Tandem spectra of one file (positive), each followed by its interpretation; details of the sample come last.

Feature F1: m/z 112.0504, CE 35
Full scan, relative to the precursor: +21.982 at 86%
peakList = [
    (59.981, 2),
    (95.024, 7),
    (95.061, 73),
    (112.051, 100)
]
Ion formula C4H6N3O+; adduct and structure open. A better scan would help confirm this. RT 5.0 min.

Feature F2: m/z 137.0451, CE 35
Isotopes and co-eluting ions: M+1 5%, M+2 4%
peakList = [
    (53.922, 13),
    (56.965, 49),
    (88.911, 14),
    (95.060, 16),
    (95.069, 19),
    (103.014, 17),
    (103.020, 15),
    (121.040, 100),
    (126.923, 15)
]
Tentative composition C5H5N4O+. A better scan would help confirm this. Much of the strong signal is not assigned to this ion. RT 5.0 min.

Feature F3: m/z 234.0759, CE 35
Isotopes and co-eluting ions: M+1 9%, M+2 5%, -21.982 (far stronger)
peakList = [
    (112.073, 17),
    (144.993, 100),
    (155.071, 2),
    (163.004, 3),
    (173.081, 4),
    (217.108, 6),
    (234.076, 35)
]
[M+Na]+ of C7H17NO4S; best candidate, uncertain: C[N+](C)(CCO)CCCS(=O)(=O)[O-]. Class: Organic sulfonic acids and derivatives. RT 5.1 min.
Peaks:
- 112.073 = C4H11NNaO+ loss of C3H6O3S
- 144.993 = C3H6NaO3S+ loss of C4H11NO
- 234.076 = precursor
Structure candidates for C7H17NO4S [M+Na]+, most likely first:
- C[N+](C)(CCO)CCCS(=O)(=O)[O-]: 0.58
- none of these: 0.42

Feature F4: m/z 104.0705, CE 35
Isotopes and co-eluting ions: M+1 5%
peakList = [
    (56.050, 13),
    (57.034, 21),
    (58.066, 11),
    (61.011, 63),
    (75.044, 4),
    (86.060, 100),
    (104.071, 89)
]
[M+H]+ of C4H9NO2; best candidate, uncertain: 3-aminoisobutanoic acid, CC(CN)C(=O)O. RT 5.2 min.
Peaks:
- 56.050 = C3H6N+ loss of CH4O2
- 57.034 = C3H5O+ loss of CH5NO
- 58.066 = C3H8N+ loss of CH2O2
- 75.044 = C3H7O2+ loss of CH3N
- 86.060 = C4H8NO+ loss of H2O
- 104.071 = precursor
Structure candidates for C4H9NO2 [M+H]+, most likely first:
- 3-aminoisobutanoic acid, CC(CN)C(=O)O: 0.61
- none of these: 0.39

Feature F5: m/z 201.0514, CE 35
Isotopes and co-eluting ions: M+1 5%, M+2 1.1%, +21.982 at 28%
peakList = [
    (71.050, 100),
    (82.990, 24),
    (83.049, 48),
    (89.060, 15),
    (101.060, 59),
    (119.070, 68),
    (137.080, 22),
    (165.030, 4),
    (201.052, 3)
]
[M+H]+ of C5H13O6P, probably OCC(CO)(CO)COP(O)O. RT 5.3 min.
Peaks:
- 71.050 = C4H7O+ loss of CH7O5P
- 82.990 = H4O3P+ loss of C5H10O3
- 83.049 = C5H7O+ loss of H7O5P
- 89.060 = C4H9O2+ loss of CH5O4P
- 101.060 = C5H9O2+ loss of H5O4P
- 119.070 = C5H11O3+ (*CC(CO)(CO)CO)
- 165.030 = C5H10O4P+ loss of 2 H2O
- 201.052 = precursor
Structure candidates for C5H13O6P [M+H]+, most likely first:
- OCC(CO)(CO)COP(O)O: 0.72
- none of these: 0.28

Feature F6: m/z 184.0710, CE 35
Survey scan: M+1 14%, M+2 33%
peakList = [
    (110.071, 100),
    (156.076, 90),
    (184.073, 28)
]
[M+H]+ of C7H9N3O3, probably 2-formamido-3-(1H-imidazol-5-yl)propanoic acid, O=CNC(Cc1cnc[nH]1)C(=O)O. Class: Carboxylic acids and derivatives. RT 5.3 min.
Peaks:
- 110.071 = C5H8N3+ histidine immonium
- 156.076 = C6H10N3O2+ loss of CO
- 184.073 = precursor
Structure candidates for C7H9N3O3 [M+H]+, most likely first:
- 2-formamido-3-(1H-imidazol-5-yl)propanoic acid, O=CNC(Cc1cnc[nH]1)C(=O)O: 0.72
- none of these: 0.28

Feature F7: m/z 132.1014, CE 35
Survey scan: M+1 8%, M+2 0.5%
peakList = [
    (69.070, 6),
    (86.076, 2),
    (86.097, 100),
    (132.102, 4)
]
C6H14NO2+; most likely C6H13NO2 as [M+H]+. No structure assigned. Class: Carboxylic acids and derivatives. RT 5.3 min.
Peaks:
- 69.070 = C5H9+ loss of CH5NO2
- 86.097 = C5H12N+ loss of CH2O2
- 132.102 = precursor
Structure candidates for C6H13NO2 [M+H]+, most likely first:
- Norleucine, CCCCC(N)C(=O)O: 0.30
- Leucine, CC(C)CC(N)C(=O)O: 0.14
- Isoleucine, CCC(C)C(N)C(=O)O: 0.03
- none of these: 0.53

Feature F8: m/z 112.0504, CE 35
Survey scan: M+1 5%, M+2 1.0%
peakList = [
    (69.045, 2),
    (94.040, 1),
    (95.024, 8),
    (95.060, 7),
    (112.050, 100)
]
[M+H]+ of C4H5N3O, probably Cytosine, N=c1ccnc(O)[nH]1. Class: Diazines. RT 5.4 min.
Peaks:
- 69.045 = C3H5N2+ loss of HNCO
- 94.040 = C4H4N3+ loss of H2O
- 95.024 = C4H3N2O+ loss of NH3
- 112.050 = precursor
Structure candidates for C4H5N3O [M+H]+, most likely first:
- Cytosine, N=c1ccnc(O)[nH]1: 0.78
- none of these: 0.22

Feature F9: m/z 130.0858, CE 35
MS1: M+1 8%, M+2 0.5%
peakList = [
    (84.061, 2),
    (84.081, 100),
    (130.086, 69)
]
C6H12NO2+; most likely C6H11NO2 as [M+H]+. No structure assigned. RT 5.4 min.
Peaks:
- 84.081 = C5H10N+ loss of CH2O2
- 130.086 = precursor
Structure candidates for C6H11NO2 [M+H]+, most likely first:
- Pipecolic acid, O=C(O)C1CCCCN1: 0.11
- cycloleucine, NC1(C(=O)O)CCCC1: 0.04
- none of these: 0.85

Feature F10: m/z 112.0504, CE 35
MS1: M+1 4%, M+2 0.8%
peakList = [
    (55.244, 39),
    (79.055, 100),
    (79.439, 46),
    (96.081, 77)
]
Ion formula C4H6N3O+; adduct and structure open. A better scan would help confirm this. Much of the strong signal is not assigned to this ion. RT 5.4 min.

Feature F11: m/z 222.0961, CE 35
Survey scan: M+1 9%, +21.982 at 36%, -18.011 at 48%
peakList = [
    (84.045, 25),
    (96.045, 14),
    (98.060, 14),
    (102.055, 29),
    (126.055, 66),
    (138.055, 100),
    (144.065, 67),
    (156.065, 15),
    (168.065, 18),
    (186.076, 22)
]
C8H16NO6+; most likely C8H15NO6 as [M+H]+. No structure assigned. RT 5.5 min.
Peaks:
- 84.045 = C4H6NO+ loss of C4H10O5
- 96.045 = C5H6NO+ loss of C3H10O5
- 98.060 = C5H8NO+ loss of C3H8O5
- 102.055 = C4H8NO2+ loss of C4H8O4
- 126.055 = C6H8NO2+ loss of C2H8O4
- 138.055 = C7H8NO2+ loss of CH8O4
- 144.065 = C6H10NO3+ loss of C2H6O3
- 156.065 = C7H10NO3+ loss of CH6O3
- 168.065 = C8H10NO3+ loss of 3 H2O
- 186.076 = C8H12NO4+ loss of 2 H2O
Structure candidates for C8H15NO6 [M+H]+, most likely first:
- CN(C=O)C1C(O)OC(CO)C(O)C1O: 0.18
- O=CCNC1C(O)OC(CO)C(O)C1O: 0.04
- CC(O)C(NC(C(=O)O)C(C)O)C(=O)O (in silico): 0.03
- none of these: 0.75

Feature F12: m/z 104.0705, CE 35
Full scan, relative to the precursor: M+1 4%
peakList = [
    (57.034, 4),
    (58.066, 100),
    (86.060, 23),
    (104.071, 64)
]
[M+H]+ of C4H9NO2, probably 3-aminoisobutanoic acid, CC(CN)C(=O)O. RT 5.5 min.
Peaks:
- 57.034 = C3H5O+ loss of CH5NO
- 58.066 = C3H8N+ loss of CH2O2
- 86.060 = C4H8NO+ loss of H2O
- 104.071 = precursor
Structure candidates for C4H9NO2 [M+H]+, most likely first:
- 3-aminoisobutanoic acid, CC(CN)C(=O)O: 0.70
- none of these: 0.30

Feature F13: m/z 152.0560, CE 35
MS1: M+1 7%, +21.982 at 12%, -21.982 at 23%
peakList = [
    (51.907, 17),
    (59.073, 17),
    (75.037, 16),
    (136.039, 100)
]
Tentative composition C5H6N5O+. A better scan would help confirm this. RT 5.5 min.
Peaks:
- 136.039 = C5H4N4O+•

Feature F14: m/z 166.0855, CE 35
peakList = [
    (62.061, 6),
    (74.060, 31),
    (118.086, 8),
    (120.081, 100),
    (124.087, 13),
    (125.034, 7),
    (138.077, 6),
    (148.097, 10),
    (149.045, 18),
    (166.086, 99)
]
C9H12NO2+; most likely C9H11NO2 as [M+H]+. No structure assigned. The spectrum may be mixed. RT 5.6 min.
Peaks:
- 62.061 = C2H8NO+ loss of C7H4O
- 74.060 = C3H8NO+ loss of C6H4O
- 120.081 = C8H10N+ loss of CH2O2
- 166.086 = precursor

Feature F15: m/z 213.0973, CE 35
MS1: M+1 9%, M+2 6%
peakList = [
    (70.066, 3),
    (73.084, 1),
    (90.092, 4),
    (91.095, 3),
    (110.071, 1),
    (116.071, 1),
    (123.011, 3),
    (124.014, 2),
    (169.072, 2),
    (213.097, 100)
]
Ion formula C7H18NO4S+; adduct and structure open. Class: Organic sulfonic acids and derivatives. What was isolated is the M+1 isotope of that ion. RT 5.7 min.

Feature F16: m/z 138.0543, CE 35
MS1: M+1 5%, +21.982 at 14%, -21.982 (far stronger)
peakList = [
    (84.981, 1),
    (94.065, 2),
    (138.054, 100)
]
Ion formula C7H8NO2+; adduct and structure open. A better scan would help confirm this. RT 5.8 min.
Peaks:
- 94.065 = C6H8N+ loss of CO2
- 138.054 = precursor

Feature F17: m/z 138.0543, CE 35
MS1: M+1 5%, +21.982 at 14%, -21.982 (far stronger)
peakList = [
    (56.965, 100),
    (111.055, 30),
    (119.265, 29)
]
Ion formula C7H8NO2+; adduct and structure open. A better scan would help confirm this. Much of the strong signal is not assigned to this ion. RT 5.8 min.

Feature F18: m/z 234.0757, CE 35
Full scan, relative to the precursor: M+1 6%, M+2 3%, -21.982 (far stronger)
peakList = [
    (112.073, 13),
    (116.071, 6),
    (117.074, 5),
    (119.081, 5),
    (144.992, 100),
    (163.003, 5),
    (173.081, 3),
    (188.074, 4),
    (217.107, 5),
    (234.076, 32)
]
C7H17NNaO4S+; most likely C7H17NO4S as [M+Na]+. No structure assigned. Class: Organic sulfonic acids and derivatives. RT 5.9 min.
Peaks:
- 112.073 = C4H11NNaO+ loss of C3H6O3S
- 116.071 = C5H10NO2+ loss of C2H7NaO2S
- 144.992 = C3H6NaO3S+ loss of C4H11NO
- 163.003 = C3H8NaO4S+ loss of C4H9N
- 234.076 = precursor
Structure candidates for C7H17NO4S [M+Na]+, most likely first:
- C[N+](C)(CCO)CCCS(=O)(=O)[O-]: 0.37
- CCN(CCO)CCCS(=O)(=O)O (in silico): 0.03
- none of these: 0.60

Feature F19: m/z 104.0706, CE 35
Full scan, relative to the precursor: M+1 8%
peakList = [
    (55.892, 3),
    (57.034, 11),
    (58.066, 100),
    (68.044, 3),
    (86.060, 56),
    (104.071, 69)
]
[M+H]+ of C4H9NO2, probably 3-aminoisobutanoic acid, CC(CN)C(=O)O. RT 6.0 min.
Peaks:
- 57.034 = C3H5O+ loss of CH5NO
- 58.066 = C3H8N+ loss of CH2O2
- 86.060 = C4H8NO+ loss of H2O
- 104.071 = precursor
Structure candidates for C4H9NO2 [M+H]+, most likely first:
- 3-aminoisobutanoic acid, CC(CN)C(=O)O: 0.70
- none of these: 0.30

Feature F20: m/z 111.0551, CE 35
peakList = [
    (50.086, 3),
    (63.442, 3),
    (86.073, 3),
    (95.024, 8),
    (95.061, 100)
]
Tentative composition C5H7N2O+. RT 6.0 min.

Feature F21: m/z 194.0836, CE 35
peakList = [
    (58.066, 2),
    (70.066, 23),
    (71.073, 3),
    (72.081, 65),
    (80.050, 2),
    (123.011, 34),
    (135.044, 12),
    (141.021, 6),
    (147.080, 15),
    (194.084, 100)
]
Tentative composition C7H16NO3S+. RT 6.0 min.
Peaks:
- 70.066 = C4H8N+ loss of C3H8O3S
- 72.081 = C4H10N+ loss of C3H6O3S
- 123.011 = C3H7O3S+ loss of C4H9N
- 194.084 = precursor

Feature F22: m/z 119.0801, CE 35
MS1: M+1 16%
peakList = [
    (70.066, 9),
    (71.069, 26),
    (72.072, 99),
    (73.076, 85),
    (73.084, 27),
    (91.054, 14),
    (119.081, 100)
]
Neutral losses: CH2O2 to 73.076. Fragments with one fitting formula: 73.076 C3H9N2+, 70.066 C4H8N+. Formula: undetermined. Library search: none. RT 6.1 min.

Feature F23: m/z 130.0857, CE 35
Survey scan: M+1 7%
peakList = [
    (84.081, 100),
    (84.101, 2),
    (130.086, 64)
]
C6H12NO2+; most likely C6H11NO2 as [M+H]+. No structure assigned. RT 6.2 min.
Peaks:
- 84.081 = C5H10N+ loss of CH2O2
- 130.086 = precursor
Structure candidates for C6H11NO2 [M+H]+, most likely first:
- cycloleucine, NC1(C(=O)O)CCCC1: 0.11
- Pipecolic acid, O=C(O)C1CCCCN1: 0.03
- none of these: 0.86

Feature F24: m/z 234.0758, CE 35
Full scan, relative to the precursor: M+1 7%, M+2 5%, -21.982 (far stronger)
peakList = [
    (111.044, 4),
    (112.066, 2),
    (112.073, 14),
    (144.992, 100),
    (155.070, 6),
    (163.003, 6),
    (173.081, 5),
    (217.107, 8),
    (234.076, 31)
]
[M+Na]+ of C7H17NO4S; best candidate, uncertain: C[N+](C)(CCO)CCCS(=O)(=O)[O-]. RT 6.3 min.
Peaks:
- 112.073 = C4H11NNaO+ loss of C3H6O3S
- 144.992 = C3H6NaO3S+ loss of C4H11NO
- 163.003 = C3H8NaO4S+ loss of C4H9N
- 234.076 = precursor
Structure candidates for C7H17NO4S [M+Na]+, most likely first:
- C[N+](C)(CCO)CCCS(=O)(=O)[O-]: 0.59
- none of these: 0.41

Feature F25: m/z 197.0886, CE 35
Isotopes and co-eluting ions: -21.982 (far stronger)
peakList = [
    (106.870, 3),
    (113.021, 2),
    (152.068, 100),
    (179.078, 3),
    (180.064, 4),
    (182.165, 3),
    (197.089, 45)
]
C7H14N2NaO3+; most likely C7H14N2O3 as [M+Na]+. No structure assigned. A better scan would help confirm this. RT 6.3 min.
Peaks:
- 152.068 = C6H11NNaO2+ loss of CH3NO
- 197.089 = precursor
Structure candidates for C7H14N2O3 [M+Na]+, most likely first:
- N-epsilon-Formyl-L-lysine, NC(CCCCNC=O)C(=O)O: 0.16
- none of these: 0.84

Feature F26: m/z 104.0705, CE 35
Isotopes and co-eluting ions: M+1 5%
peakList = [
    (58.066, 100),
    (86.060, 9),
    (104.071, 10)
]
[M+H]+ of C4H9NO2, probably 3-aminoisobutanoic acid, CC(CN)C(=O)O. RT 6.4 min.
Peaks:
- 58.066 = C3H8N+ loss of CH2O2
- 86.060 = C4H8NO+ loss of H2O
- 104.071 = precursor
Structure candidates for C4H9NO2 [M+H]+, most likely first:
- 3-aminoisobutanoic acid, CC(CN)C(=O)O: 0.70
- none of these: 0.30

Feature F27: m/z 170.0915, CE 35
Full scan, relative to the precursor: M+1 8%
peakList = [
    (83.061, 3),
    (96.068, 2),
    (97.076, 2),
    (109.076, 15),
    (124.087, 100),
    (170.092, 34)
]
[M+H]+ of C7H11N3O2, probably 1-Methyl-L-histidine, Cn1cnc(CC(N)C(=O)O)c1. Class: Carboxylic acids and derivatives. RT 6.4 min.
Peaks:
- 109.076 = C6H9N2+ loss of CH3NO2
- 124.087 = C6H10N3+ loss of CH2O2
- 170.092 = precursor
Structure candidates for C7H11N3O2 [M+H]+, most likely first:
- 1-Methyl-L-histidine, Cn1cnc(CC(N)C(=O)O)c1: 0.79
- 3-methylhistidine, Cn1cncc1CC(N)C(=O)O: 0.04
- none of these: 0.17

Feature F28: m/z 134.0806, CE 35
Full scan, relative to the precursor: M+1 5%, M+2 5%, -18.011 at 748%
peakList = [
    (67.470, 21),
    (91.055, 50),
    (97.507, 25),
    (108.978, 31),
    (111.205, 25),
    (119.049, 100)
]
Ion formula C5H12NO3+; adduct and structure open. Much of the strong signal is not assigned to this ion. RT 6.6 min.

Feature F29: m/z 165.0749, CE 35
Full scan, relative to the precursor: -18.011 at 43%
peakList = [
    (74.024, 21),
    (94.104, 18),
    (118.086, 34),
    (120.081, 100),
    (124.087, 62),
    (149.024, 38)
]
Formula: undetermined. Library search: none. RT 6.7 min.

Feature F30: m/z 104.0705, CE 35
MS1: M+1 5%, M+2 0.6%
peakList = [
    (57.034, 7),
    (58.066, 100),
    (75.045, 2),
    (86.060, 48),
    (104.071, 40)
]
[M+H]+ of C4H9NO2, probably 3-aminoisobutanoic acid, CC(CN)C(=O)O. RT 6.8 min.
Peaks:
- 57.034 = C3H5O+ loss of CH5NO
- 58.066 = C3H8N+ loss of CH2O2
- 86.060 = C4H8NO+ loss of H2O
- 104.071 = precursor
Structure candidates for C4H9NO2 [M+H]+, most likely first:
- 3-aminoisobutanoic acid, CC(CN)C(=O)O: 0.70
- none of these: 0.30

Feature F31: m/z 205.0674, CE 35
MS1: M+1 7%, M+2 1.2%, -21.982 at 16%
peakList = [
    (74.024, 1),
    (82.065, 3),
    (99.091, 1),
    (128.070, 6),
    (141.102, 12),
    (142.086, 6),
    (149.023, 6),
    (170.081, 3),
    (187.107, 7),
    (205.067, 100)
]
Tentative composition C6H14NaO6+. RT 6.8 min.

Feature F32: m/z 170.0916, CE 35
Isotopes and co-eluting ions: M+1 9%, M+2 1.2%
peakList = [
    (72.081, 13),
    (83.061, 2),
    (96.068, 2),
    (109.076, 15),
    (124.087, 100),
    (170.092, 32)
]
[M+H]+ of C7H11N3O2, probably 1-Methyl-L-histidine, Cn1cnc(CC(N)C(=O)O)c1. Class: Carboxylic acids and derivatives. RT 6.9 min.
Peaks:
- 72.081 = C4H10N+ loss of C3H2N2O2
- 109.076 = C6H9N2+ loss of CH3NO2
- 124.087 = C6H10N3+ loss of CH2O2
- 170.092 = precursor
Structure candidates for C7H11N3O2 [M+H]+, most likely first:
- 1-Methyl-L-histidine, Cn1cnc(CC(N)C(=O)O)c1: 0.79
- 3-methylhistidine, Cn1cncc1CC(N)C(=O)O: 0.04
- none of these: 0.17

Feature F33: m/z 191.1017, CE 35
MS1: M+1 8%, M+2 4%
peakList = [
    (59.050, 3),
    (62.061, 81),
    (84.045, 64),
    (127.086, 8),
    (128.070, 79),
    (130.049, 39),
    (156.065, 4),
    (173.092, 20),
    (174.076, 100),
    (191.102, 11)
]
[M+H]+ of C7H14N2O4; best candidate, uncertain: n5-(2-hydroxyethyl)-l-glutamine, NC(CCC(=O)NCCO)C(=O)O. Class: Carboxylic acids and derivatives. RT 6.9 min.
Peaks:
- 62.061 = C2H8NO+ loss of C5H7NO3
- 84.045 = C4H6NO+ loss of C3H9NO3
- 127.086 = C6H11N2O+ loss of CH2O2 + H2O
- 128.070 = C6H10NO2+ loss of CH5NO2
- 130.049 = C5H8NO3+ loss of C2H7NO
- 156.065 = C7H10NO3+ loss of H2O + NH3
- 173.092 = C7H13N2O3+ loss of H2O
- 174.076 = C7H12NO4+ loss of NH3
- 191.102 = precursor
Structure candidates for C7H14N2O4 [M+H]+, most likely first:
- n5-(2-hydroxyethyl)-l-glutamine, NC(CCC(=O)NCCO)C(=O)O: 0.65
- 2-amino-5-(2-aminoethoxy)-5-oxopentanoic acid, NCCOC(=O)CCC(N)C(=O)O: 0.12
- none of these: 0.23

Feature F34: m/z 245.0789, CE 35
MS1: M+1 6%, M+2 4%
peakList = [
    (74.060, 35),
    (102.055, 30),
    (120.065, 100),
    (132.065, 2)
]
Ranked ion formulas (unconfirmed): C6H17N2O6S+ 0.58; C8H14N4O3P+ 0.11. The first would be C6H16N2O6S as [M+H]+. If C6H17N2O6S+: assigned ions: 120.065 C4H10NO3+, 102.055 C4H8NO2+, 74.060 C3H8NO+. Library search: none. RT 6.9 min.

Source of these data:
Sample origin: Mus musculus
Instrument: Thermo Q Exactive Orbitrap
Sample metadata: material: fetal brain; treatment: 13C-glucose infusion of dam for 3 hours; genotype: Akita diabetic dam; health: diabetic pregnancy (hyperglycemic); time: embryonic day 15; chromatography: HILIC; SeQuant ZIC-HILIC (150 x 2.1mm,5um)
Title: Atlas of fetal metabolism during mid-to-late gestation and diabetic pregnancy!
